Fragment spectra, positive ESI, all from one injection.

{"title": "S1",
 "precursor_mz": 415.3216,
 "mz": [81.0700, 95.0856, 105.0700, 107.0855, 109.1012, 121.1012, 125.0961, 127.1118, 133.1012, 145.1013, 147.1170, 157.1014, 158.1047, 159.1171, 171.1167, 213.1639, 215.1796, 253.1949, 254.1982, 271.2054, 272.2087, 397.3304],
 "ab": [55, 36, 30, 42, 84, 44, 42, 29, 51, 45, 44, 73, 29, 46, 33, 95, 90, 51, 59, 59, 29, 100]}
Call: Small ions: 171.1167 C13H15+, 159.1171 C12H15+, 157.1014 C12H13+, 147.1170 C11H15+, 145.1013 C11H13+, 133.1012 C10H13+, 127.1118 C8H15O+, 125.0961 C8H13O+, 121.1012 C9H13+, 109.1012 C8H13+, 107.0855 C8H11+, 105.0700 C8H9+, 95.0856 C7H11+, 81.0700 C6H9+. Elutes at 9.3 min.

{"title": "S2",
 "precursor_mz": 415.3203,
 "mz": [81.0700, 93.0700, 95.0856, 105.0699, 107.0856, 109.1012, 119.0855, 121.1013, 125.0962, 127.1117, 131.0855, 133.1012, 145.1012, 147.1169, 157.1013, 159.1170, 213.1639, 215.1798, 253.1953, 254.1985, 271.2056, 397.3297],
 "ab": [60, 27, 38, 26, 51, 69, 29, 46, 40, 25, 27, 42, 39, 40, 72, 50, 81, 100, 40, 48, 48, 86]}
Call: Small ions: 159.1170 C12H15+, 157.1013 C12H13+, 147.1169 C11H15+, 145.1012 C11H13+, 133.1012 C10H13+, 131.0855 C10H11+, 127.1117 C8H15O+, 125.0962 C8H13O+, 121.1013 C9H13+, 119.0855 C9H11+, 109.1012 C8H13+, 107.0856 C8H11+, 105.0699 C8H9+, 95.0856 C7H11+, 93.0700 C7H9+, 81.0700 C6H9+. Elutes at 9.3 min.

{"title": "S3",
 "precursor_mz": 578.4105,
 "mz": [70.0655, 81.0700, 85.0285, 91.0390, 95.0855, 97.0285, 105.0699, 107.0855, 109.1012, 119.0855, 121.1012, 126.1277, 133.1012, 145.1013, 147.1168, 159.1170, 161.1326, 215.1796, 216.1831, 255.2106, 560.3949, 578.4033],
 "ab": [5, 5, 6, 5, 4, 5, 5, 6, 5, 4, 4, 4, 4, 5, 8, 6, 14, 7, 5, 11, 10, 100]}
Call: Small ions: 161.1326 C12H17+, 159.1170 C12H15+, 147.1168 C11H15+, 145.1013 C11H13+, 133.1012 C10H13+, 126.1277 C8H16N+, 121.1012 C9H13+, 119.0855 C9H11+, 109.1012 C8H13+, 107.0855 C8H11+, 105.0699 C8H9+, 97.0285 C5H5O2+, 95.0855 C7H11+, 91.0390 C3H7O3+, 85.0285 C4H5O2+, 81.0700 C6H9+, 70.0655 C4H8N+. Commonly read as 70.0655 (proline immonium), though other structures fit. Elutes at 9.3 min.

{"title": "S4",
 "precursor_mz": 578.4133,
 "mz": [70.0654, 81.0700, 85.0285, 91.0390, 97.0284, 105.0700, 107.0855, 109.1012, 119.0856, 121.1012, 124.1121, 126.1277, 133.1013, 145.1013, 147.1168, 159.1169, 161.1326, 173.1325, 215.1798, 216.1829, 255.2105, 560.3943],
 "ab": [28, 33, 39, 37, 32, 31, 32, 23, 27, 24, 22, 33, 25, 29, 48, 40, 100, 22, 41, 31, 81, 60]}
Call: Small ions: 173.1325 C13H17+, 161.1326 C12H17+, 159.1169 C12H15+, 147.1168 C11H15+, 145.1013 C11H13+, 133.1013 C10H13+, 126.1277 C8H16N+, 124.1121 C8H14N+, 121.1012 C9H13+, 119.0856 C9H11+, 109.1012 C8H13+, 107.0855 C8H11+, 105.0700 C8H9+, 97.0284 C5H5O2+, 91.0390 C3H7O3+, 85.0285 C4H5O2+, 81.0700 C6H9+, 70.0654 C4H8N+. Commonly read as 70.0654 (proline immonium), though other structures fit. Elutes at 9.3 min.

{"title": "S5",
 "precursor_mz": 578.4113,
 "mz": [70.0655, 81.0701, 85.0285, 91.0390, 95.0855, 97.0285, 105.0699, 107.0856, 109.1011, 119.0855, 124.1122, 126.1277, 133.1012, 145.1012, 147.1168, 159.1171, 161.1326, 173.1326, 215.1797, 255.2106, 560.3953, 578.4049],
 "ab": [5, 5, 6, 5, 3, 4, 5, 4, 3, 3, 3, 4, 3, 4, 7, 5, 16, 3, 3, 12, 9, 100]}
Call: Small ions: 173.1326 C13H17+, 161.1326 C12H17+, 159.1171 C12H15+, 147.1168 C11H15+, 145.1012 C11H13+, 133.1012 C10H13+, 126.1277 C8H16N+, 124.1122 C8H14N+, 119.0855 C9H11+, 109.1011 C8H13+, 107.0856 C8H11+, 105.0699 C8H9+, 97.0285 C5H5O2+, 95.0855 C7H11+, 91.0390 C3H7O3+, 85.0285 C4H5O2+, 81.0701 C6H9+, 70.0655 C4H8N+. Commonly read as 70.0655 (proline immonium), though other structures fit. Elutes at 9.3 min.

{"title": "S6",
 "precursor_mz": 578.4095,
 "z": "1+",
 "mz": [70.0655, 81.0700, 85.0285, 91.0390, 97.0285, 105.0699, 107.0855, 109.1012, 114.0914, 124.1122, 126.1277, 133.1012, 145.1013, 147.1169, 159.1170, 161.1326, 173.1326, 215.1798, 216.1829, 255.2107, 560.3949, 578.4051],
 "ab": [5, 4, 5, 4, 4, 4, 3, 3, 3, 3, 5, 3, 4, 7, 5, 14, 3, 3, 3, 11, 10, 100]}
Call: Small ions: 173.1326 C13H17+, 161.1326 C12H17+, 159.1170 C12H15+, 147.1169 C11H15+, 145.1013 C11H13+, 133.1012 C10H13+, 126.1277 C8H16N+, 124.1122 C8H14N+, 114.0914 C6H12NO+, 109.1012 C8H13+, 107.0855 C8H11+, 105.0699 C8H9+, 97.0285 C5H5O2+, 91.0390 C3H7O3+, 85.0285 C4H5O2+, 81.0700 C6H9+, 70.0655 C4H8N+. Commonly read as 70.0655 (proline immonium), though other structures fit. Elutes at 9.3 min.

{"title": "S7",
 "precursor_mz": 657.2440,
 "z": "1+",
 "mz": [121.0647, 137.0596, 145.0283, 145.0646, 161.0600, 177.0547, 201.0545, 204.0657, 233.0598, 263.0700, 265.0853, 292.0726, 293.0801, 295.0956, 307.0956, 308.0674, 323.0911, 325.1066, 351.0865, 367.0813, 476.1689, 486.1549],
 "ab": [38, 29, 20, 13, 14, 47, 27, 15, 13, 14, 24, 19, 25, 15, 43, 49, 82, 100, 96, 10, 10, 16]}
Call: Tentative composition C36H37N2O10+. Elutes at 9.4 min.
Assigned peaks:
m/z 121.0647 C8H9O+
m/z 137.0596 C8H9O2+
m/z 145.0283 C9H5O2+
m/z 145.0646 C10H9O+
m/z 161.0600 C10H9O2+
m/z 177.0547 C10H9O3+
m/z 201.0545 C12H9O3+
m/z 204.0657 C11H10NO3+
m/z 233.0598 C16H9O2+
m/z 263.0700 C17H11O3+
m/z 265.0853 C17H13O3+
m/z 292.0726 C18H12O4+•
m/z 293.0801 C18H13O4+
m/z 295.0956 C18H15O4+
m/z 307.0956 C19H15O4+
m/z 308.0674 C18H12O5+•
m/z 323.0911 C19H15O5+
m/z 325.1066 C19H17O5+
m/z 351.0865 C20H15O6+
m/z 367.0813 C20H15O7+
m/z 476.1689 C27H26NO7+ (loss of C9H11NO3)
m/z 486.1549 C28H24NO7+ (loss of C8H13NO3)

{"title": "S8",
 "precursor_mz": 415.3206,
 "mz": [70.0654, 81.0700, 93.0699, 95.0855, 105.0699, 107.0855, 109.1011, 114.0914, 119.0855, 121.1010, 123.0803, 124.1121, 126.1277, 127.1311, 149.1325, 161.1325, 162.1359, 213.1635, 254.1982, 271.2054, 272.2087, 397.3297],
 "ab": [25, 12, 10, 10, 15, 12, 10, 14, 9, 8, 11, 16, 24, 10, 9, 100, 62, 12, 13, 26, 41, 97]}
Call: Small ions: 161.1325 C12H17+, 149.1325 C11H17+, 126.1277 C8H16N+, 124.1121 C8H14N+, 123.0803 C8H11O+, 121.1010 C9H13+, 119.0855 C9H11+, 114.0914 C6H12NO+, 109.1011 C8H13+, 107.0855 C8H11+, 105.0699 C8H9+, 95.0855 C7H11+, 93.0699 C7H9+, 81.0700 C6H9+, 70.0654 C4H8N+. Commonly read as 70.0654 (proline immonium), though other structures fit. Elutes at 9.4 min.

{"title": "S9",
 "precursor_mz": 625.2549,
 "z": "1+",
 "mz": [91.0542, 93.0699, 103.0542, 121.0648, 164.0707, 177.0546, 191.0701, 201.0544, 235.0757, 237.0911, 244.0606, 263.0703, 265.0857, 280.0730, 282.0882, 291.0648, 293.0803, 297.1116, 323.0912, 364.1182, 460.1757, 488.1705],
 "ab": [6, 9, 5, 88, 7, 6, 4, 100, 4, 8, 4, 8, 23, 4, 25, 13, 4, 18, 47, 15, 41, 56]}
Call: [M+H]+ of C36H36N2O8; a weak lead is Cannabisin D, COc1cc(C2c3cc(O)c(OC)cc3C=C(C(=O)NCCc3ccc(O)cc3)C2C(=O)NCCc2ccc(O)cc2)ccc1O or something close to it. Elutes at 9.5 min.
Assigned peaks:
m/z 91.0542 C7H7+
m/z 93.0699 C7H9+
m/z 103.0542 C8H7+
m/z 121.0648 C8H9O+
m/z 164.0707 C9H10NO2+
m/z 177.0546 C10H9O3+
m/z 191.0701 C11H11O3+
m/z 201.0544 C12H9O3+
m/z 237.0911 C16H13O2+
m/z 263.0703 C17H11O3+
m/z 265.0857 C17H13O3+
m/z 282.0882 C17H14O4+•
m/z 291.0648 C18H11O4+
m/z 293.0803 C18H13O4+
m/z 297.1116 C18H17O4+
m/z 323.0912 C19H15O5+
m/z 364.1182 C21H18NO5+
m/z 460.1757 C27H26NO6+ (loss of C9H11NO2)
m/z 488.1705 C28H26NO7+ (loss of C8H11NO)
Candidates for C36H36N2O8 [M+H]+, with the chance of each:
Cannabisin D, COc1cc(C2c3cc(O)c(OC)cc3C=C(C(=O)NCCc3ccc(O)cc3)C2C(=O)NCCc2ccc(O)cc2)ccc1O: 0.32
COc1cc(C2c3cc(O)c(OC)cc3C(=CC(=O)NCCc3ccc(O)cc3)C2C(=O)NCCc2ccc(O)cc2)ccc1O: 0.08
Grossamide or its isomer, COc1cc(C2Oc3c(OC)cc(C=CC(=O)NCCc4ccc(O)cc4)cc3C2C(=O)NCCc2ccc(O)cc2)ccc1O: 0.06
Heliotropamide, COc1cc(C=C2C(=O)N(CCc3ccc(O)cc3)C(c3ccc(O)c(OC)c3)C2C(=O)NCCc2ccc(O)cc2)ccc1O: 0.03
COc1cc(C=C(C(=O)NCCc2ccc(O)cc2)C(=Cc2ccc(O)c(OC)c2)C(=O)NCCc2ccc(O)cc2)ccc1O: 0.03
something else: 0.48

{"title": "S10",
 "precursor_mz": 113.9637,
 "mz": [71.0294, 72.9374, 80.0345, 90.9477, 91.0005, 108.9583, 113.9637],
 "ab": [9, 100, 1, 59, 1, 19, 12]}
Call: Probably not a sample metabolite as such: iron adduct ion, FeC2H4NO+. Elutes at 9.6 min.

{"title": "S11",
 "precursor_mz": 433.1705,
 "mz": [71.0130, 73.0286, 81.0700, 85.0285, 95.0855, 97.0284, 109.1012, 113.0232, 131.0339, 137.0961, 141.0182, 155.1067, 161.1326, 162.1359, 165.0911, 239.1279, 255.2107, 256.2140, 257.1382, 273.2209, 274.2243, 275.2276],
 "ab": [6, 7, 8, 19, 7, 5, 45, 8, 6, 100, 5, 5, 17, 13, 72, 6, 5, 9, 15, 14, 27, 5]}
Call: Tentative composition C19H29O11+. Elutes at 9.6 min.
Assigned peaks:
m/z 71.0130 C3H3O2+
m/z 73.0286 C3H5O2+
m/z 81.0700 C6H9+
m/z 85.0285 C4H5O2+
m/z 95.0855 C7H11+
m/z 97.0284 C5H5O2+
m/z 109.1012 C8H13+
m/z 113.0232 C5H5O3+
m/z 131.0339 C5H7O4+
m/z 137.0961 C9H13O+
m/z 141.0182 C6H5O4+
m/z 155.1067 C9H15O2+
m/z 161.1326 C12H17+
m/z 165.0911 C10H13O2+
m/z 239.1279 C13H19O4+ (loss of C6H10O7)
m/z 257.1382 C13H21O5+ (loss of C6H8O6)

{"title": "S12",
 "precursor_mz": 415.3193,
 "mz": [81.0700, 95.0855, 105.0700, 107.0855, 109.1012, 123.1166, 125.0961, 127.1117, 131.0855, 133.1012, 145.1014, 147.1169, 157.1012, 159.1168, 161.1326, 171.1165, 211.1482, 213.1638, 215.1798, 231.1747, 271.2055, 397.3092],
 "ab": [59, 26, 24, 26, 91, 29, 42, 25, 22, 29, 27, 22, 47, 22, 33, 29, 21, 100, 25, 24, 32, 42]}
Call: Mass differences fit H2O to 397.3092. Small ions: 171.1165 C13H15+, 161.1326 C12H17+, 159.1168 C12H15+, 157.1012 C12H13+, 147.1169 C11H15+, 145.1014 C11H13+, 133.1012 C10H13+, 131.0855 C10H11+, 127.1117 C8H15O+, 125.0961 C8H13O+, 123.1166 C9H15+, 109.1012 C8H13+, 107.0855 C8H11+, 105.0700 C8H9+, 95.0855 C7H11+, 81.0700 C6H9+. Elutes at 9.7 min.

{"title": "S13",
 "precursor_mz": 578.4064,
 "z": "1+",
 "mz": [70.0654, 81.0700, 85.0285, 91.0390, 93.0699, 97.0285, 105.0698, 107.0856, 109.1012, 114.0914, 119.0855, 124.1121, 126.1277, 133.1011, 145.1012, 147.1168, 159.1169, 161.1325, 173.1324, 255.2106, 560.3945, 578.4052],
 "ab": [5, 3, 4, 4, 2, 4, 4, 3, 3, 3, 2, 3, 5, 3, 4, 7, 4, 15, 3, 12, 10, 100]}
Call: [M+H]+ of C33H55NO7; a weak lead is CC1CCC2(NC1)OC1CC3C4CCC5CC(OC6OC(CO)C(O)C(O)C6O)CCC5(C)C4CCC3(C)C1C2C or something close to it. Class: Steroids and steroid derivatives. Elutes at 9.7 min.
Assigned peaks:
m/z 70.0654 C4H8N+
m/z 81.0700 C6H9+
m/z 85.0285 C4H5O2+
m/z 91.0390 C3H7O3+
m/z 93.0699 C7H9+
m/z 97.0285 C5H5O2+
m/z 105.0698 C8H9+
m/z 107.0856 C8H11+
m/z 109.1012 C8H13+
m/z 114.0914 C6H12NO+
m/z 119.0855 C9H11+
m/z 124.1121 C8H14N+
m/z 126.1277 C8H16N+
m/z 133.1011 C10H13+
m/z 145.1012 C11H13+
m/z 147.1168 C11H15+
m/z 159.1169 C12H15+
m/z 161.1325 C12H17+
m/z 173.1324 C13H17+
m/z 255.2106 C19H27+
m/z 560.3945 C33H54NO6+ (loss of H2O)
m/z 578.4052 precursor
Candidates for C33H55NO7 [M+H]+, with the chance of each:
CC1CCC2(NC1)OC1CC3C4CCC5CC(OC6OC(CO)C(O)C(O)C6O)CCC5(C)C4CCC3(C)C1C2C: 0.67
something else: 0.33

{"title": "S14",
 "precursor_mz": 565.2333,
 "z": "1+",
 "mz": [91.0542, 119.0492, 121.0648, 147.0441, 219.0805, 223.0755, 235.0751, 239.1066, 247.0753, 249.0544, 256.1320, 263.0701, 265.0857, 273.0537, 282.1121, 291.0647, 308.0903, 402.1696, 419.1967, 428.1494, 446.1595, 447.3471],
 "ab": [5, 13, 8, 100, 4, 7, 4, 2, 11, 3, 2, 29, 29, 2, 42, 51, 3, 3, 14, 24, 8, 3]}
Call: Tentatively O=C(C=Cc1ccc2c(c1)C(C(=O)NCCc1ccc(O)cc1)C(c1ccc(O)cc1)O2)NCCc1ccc(O)cc1 (C34H32N2O6, [M+H]+). Elutes at 9.7 min.
Assigned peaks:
m/z 91.0542 C7H7+
m/z 119.0492 C8H7O+
m/z 121.0648 C8H9O+
m/z 147.0441 C9H7O2+
m/z 223.0755 C15H11O2+
m/z 235.0751 C16H11O2+
m/z 247.0753 C17H11O2+
m/z 263.0701 C17H11O3+
m/z 265.0857 C17H13O3+
m/z 282.1121 C17H16NO3+
m/z 291.0647 C18H11O4+
m/z 419.1967 C25H27N2O4+ (loss of C9H6O2)
m/z 428.1494 C26H22NO5+ (loss of C8H11NO)
m/z 446.1595 C26H24NO6+ (loss of C8H9N)
Candidates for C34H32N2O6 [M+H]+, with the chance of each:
O=C(C=Cc1ccc2c(c1)C(C(=O)NCCc1ccc(O)cc1)C(c1ccc(O)cc1)O2)NCCc1ccc(O)cc1: 0.61
something else: 0.39

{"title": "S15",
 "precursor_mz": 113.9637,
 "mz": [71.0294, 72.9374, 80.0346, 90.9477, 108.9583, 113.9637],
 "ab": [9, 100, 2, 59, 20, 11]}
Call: Probably not a sample metabolite as such: iron adduct ion, FeC2H4NO+. Elutes at 9.8 min.

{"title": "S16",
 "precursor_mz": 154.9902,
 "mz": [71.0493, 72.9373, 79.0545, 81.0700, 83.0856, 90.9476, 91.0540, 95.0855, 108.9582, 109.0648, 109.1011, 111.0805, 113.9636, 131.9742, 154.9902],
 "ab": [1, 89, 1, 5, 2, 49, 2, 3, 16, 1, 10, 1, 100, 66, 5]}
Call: Reads as inorganic or metal-containing ion. Elutes at 9.8 min.

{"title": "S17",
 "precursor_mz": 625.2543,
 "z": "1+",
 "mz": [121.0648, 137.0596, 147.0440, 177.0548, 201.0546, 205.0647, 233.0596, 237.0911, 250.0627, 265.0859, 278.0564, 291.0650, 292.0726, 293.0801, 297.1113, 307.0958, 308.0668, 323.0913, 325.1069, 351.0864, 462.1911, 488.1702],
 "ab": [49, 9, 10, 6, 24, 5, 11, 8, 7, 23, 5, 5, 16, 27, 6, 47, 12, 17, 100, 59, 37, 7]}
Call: Tentatively Grossamide or its isomer, COc1cc(C2Oc3c(OC)cc(C=CC(=O)NCCc4ccc(O)cc4)cc3C2C(=O)NCCc2ccc(O)cc2)ccc1O (C36H36N2O8, [M+H]+). Elutes at 9.8 min.
Assigned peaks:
m/z 121.0648 C8H9O+
m/z 137.0596 C8H9O2+
m/z 147.0440 C9H7O2+
m/z 177.0548 C10H9O3+
m/z 201.0546 C12H9O3+
m/z 205.0647 C15H9O+
m/z 233.0596 C16H9O2+
m/z 237.0911 C16H13O2+
m/z 265.0859 C17H13O3+
m/z 291.0650 C18H11O4+
m/z 292.0726 C18H12O4+•
m/z 293.0801 C18H13O4+
m/z 297.1113 C18H17O4+
m/z 307.0958 C19H15O4+
m/z 308.0668 C18H12O5+•
m/z 323.0913 C19H15O5+
m/z 325.1069 C19H17O5+
m/z 351.0864 C20H15O6+
m/z 462.1911 C27H28NO6+ (loss of C9H9NO2)
m/z 488.1702 C28H26NO7+ (loss of C8H11NO)
Candidates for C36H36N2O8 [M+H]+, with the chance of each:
Grossamide or its isomer, COc1cc(C2Oc3c(OC)cc(C=CC(=O)NCCc4ccc(O)cc4)cc3C2C(=O)NCCc2ccc(O)cc2)ccc1O: 0.54
COc1cc(C=C(C(=O)NCCc2ccc(O)cc2)C(=Cc2ccc(O)c(OC)c2)C(=O)NCCc2ccc(O)cc2)ccc1O: 0.03
something else: 0.43

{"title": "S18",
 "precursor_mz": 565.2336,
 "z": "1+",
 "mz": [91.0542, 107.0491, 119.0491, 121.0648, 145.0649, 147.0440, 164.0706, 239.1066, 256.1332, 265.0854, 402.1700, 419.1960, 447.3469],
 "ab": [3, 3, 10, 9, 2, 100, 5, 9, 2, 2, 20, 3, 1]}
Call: Tentatively O=C(C=Cc1ccc2c(c1)C(C(=O)NCCc1ccc(O)cc1)C(c1ccc(O)cc1)O2)NCCc1ccc(O)cc1 (C34H32N2O6, [M+H]+). A better scan would help confirm this. Elutes at 9.9 min.
Assigned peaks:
m/z 119.0491 C8H7O+
m/z 121.0648 C8H9O+
m/z 147.0440 C9H7O2+
m/z 164.0706 C9H10NO2+
m/z 239.1066 C16H15O2+
m/z 402.1700 C25H24NO4+ (loss of C9H9NO2)
Candidates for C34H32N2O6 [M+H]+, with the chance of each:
O=C(C=Cc1ccc2c(c1)C(C(=O)NCCc1ccc(O)cc1)C(c1ccc(O)cc1)O2)NCCc1ccc(O)cc1: 0.58
something else: 0.42

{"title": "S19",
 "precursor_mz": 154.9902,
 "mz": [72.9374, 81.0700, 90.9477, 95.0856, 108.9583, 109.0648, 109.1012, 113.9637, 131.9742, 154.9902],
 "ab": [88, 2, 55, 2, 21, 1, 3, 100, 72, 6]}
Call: Reads as inorganic or metal-containing ion. Elutes at 10.0 min.

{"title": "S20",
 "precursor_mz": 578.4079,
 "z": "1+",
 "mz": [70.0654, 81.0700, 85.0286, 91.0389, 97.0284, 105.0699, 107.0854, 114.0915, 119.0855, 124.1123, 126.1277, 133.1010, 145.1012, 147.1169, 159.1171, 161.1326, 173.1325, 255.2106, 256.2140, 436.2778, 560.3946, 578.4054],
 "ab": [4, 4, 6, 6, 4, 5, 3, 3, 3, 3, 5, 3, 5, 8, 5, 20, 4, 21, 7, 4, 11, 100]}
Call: Small ions: 173.1325 C13H17+, 161.1326 C12H17+, 159.1171 C12H15+, 147.1169 C11H15+, 145.1012 C11H13+, 133.1010 C10H13+, 126.1277 C8H16N+, 124.1123 C8H14N+, 119.0855 C9H11+, 114.0915 C6H12NO+, 107.0854 C8H11+, 105.0699 C8H9+, 97.0284 C5H5O2+, 91.0389 C3H7O3+, 85.0286 C4H5O2+, 81.0700 C6H9+, 70.0654 C4H8N+. Commonly read as 70.0654 (proline immonium), though other structures fit. Elutes at 10.0 min.

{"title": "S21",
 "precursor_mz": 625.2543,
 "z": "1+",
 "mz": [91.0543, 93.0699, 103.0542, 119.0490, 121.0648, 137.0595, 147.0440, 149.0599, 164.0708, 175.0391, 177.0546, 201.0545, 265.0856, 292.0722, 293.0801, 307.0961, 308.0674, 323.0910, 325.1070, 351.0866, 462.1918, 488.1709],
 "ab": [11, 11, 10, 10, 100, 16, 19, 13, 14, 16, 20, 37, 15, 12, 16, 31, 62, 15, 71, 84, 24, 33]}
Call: Likely Grossamide or its isomer, COc1cc(C2Oc3c(OC)cc(C=CC(=O)NCCc4ccc(O)cc4)cc3C2C(=O)NCCc2ccc(O)cc2)ccc1O or a close isomer (C36H36N2O8, [M+H]+). Class: 2-arylbenzofuran flavonoids. Elutes at 10.1 min.
Assigned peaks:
m/z 91.0543 C7H7+
m/z 93.0699 C7H9+
m/z 103.0542 C8H7+
m/z 119.0490 C8H7O+
m/z 121.0648 C8H9O+
m/z 137.0595 C8H9O2+
m/z 147.0440 C9H7O2+
m/z 149.0599 C9H9O2+
m/z 164.0708 C9H10NO2+
m/z 175.0391 C10H7O3+
m/z 177.0546 C10H9O3+
m/z 201.0545 C12H9O3+
m/z 265.0856 C17H13O3+
m/z 292.0722 C18H12O4+•
m/z 293.0801 C18H13O4+
m/z 307.0961 C19H15O4+
m/z 308.0674 C18H12O5+•
m/z 323.0910 C19H15O5+
m/z 325.1070 C19H17O5+
m/z 351.0866 C20H15O6+
m/z 462.1918 C27H28NO6+ (loss of C9H9NO2)
m/z 488.1709 C28H26NO7+ (loss of C8H11NO)
Candidates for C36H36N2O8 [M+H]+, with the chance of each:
Grossamide or its isomer, COc1cc(C2Oc3c(OC)cc(C=CC(=O)NCCc4ccc(O)cc4)cc3C2C(=O)NCCc2ccc(O)cc2)ccc1O: 0.35
COc1cc(C=C(C(=O)NCCc2ccc(O)cc2)C(=Cc2ccc(O)c(OC)c2)C(=O)NCCc2ccc(O)cc2)ccc1O: 0.05
COc1cc(O)cc(C2Oc3c(OC)cc(C=CC(=O)NCCc4ccc(O)cc4)cc3C2C(=O)NCCc2ccc(O)cc2)c1: 0.03
something else: 0.57

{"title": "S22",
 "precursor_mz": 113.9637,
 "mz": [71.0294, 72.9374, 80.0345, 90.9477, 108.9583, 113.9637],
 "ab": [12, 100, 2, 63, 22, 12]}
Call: Probably not a sample metabolite as such: iron adduct ion, FeC2H4NO+. Elutes at 10.1 min.

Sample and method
Sample origin: Solanum lycopersicum
Instrument: Q Exactive
Study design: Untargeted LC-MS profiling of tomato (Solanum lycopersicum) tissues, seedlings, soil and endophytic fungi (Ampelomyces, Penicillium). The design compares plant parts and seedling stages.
Sample: material: Roots; extract: methanol-water (1:1); method: Scherzo column, positive ESI, Q Exactive
Data set: Tomato Endophyte Positive Mode
MassIVE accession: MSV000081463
